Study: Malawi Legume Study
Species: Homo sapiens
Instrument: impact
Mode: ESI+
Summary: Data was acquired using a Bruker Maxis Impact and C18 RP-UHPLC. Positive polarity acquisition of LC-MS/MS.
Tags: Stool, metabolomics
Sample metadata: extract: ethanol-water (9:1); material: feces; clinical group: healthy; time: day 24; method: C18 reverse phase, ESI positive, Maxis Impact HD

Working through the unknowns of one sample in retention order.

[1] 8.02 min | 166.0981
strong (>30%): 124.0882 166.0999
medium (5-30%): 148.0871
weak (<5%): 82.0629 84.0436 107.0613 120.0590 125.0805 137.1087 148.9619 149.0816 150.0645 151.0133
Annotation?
Losses from the precursor: H2O to 148.0871. Formula candidates: C8H12N3O+ (score 0.87, explains 59%). Top candidate: [M+H]+ of C8H11N3O. If C8H12N3O+: main product ions: 148.0871 C8H10N3+, 107.0613 C6H7N2+. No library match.

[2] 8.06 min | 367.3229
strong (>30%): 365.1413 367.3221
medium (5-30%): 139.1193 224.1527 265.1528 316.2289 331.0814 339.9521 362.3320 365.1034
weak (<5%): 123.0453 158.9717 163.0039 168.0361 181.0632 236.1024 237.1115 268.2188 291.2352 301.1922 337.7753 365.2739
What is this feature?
Best ion formula, uncertain: C21H44NaO3+. A better scan would help confirm this.

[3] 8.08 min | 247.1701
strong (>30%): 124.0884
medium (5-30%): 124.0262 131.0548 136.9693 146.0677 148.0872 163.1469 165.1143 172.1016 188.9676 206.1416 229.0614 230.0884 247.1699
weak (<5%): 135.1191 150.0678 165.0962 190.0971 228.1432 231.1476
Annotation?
Best ion formula, uncertain: C12H19N6+. A better scan would help confirm this.
Peak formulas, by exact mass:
- 124.0884 C6H10N3+
- 148.0872 C8H10N3+ (loss of C4H9N3)
- 165.1143 C8H13N4+ (loss of C4H6N2)
- 206.1416 C10H16N5+ (loss of C2H3N)

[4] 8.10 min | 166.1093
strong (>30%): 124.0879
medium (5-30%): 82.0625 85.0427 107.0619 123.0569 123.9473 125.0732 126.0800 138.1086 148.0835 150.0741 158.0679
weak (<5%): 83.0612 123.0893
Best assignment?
Ion C7H12N5+, likely [M+H]+ of C7H11N5; structure open. A better scan would help confirm this.
Possible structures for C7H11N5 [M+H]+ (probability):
- 2-(4,6-dimethylpyrimidin-2-yl)guanidine, Cc1cc(C)nc(N=C(N)N)n1 (0.17)
- 2-(2,6-dimethylpyrimidin-4-yl)guanidine, Cc1cc(N=C(N)N)nc(C)n1 (0.06)
- other (0.77)
Peak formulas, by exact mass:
- 83.0612 C4H7N2+ (loss of C3H5N3)
- 107.0619 C6H7N2+ (loss of CH5N3)
- 124.0879 C6H10N3+ (loss of CH2N2)

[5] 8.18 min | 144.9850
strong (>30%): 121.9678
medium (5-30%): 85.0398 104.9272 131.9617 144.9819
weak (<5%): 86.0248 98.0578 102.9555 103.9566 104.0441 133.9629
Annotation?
Best ion formula, uncertain: C5H2N2NaS+. A better scan would help confirm this. Some main peaks are unassigned, so the spectrum may be mixed.

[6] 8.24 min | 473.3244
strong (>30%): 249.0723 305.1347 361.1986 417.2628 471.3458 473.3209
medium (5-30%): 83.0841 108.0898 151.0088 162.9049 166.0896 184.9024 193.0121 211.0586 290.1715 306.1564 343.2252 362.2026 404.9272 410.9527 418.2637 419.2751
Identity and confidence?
Ion C29H45O5+, likely [M+H]+ of C29H44O5; structure open. A better scan would help confirm this.
Possible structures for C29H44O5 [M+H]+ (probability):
- CC(C=O)=CC=COC(=O)CC(C)C1CCC2C3C(O)CC4CC(O)CCC4(C)C3CCC12C (0.10)
- other (0.90)
Peak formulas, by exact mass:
- 83.0841 C6H11+
- 193.0121 C9H5O5+
- 211.0586 C10H11O5+
- 343.2252 C22H31O3+
- 361.1986 C21H29O5+
- 417.2628 C25H37O5+ (loss of C4H8)
- 419.2751 C25H39O5+ (loss of C4H6)
- 473.3209 C29H45O5+ (precursor)

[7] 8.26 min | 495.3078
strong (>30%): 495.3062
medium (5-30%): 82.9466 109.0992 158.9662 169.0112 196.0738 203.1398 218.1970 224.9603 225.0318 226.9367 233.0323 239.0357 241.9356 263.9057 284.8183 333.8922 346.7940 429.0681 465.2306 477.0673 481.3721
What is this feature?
Best ion formula, uncertain: C29H44NaO5+. Another ion of the same compound would help confirm this.

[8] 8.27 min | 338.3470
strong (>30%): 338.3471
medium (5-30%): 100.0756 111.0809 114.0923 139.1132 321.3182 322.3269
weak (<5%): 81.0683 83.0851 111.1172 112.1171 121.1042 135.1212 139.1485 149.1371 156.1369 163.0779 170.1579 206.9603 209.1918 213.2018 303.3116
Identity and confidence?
Losses from the precursor: NH3 to 321.3182. By mass alone: 111.1172 C8H15+, 83.0851 C6H11+. No formula scored well. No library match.
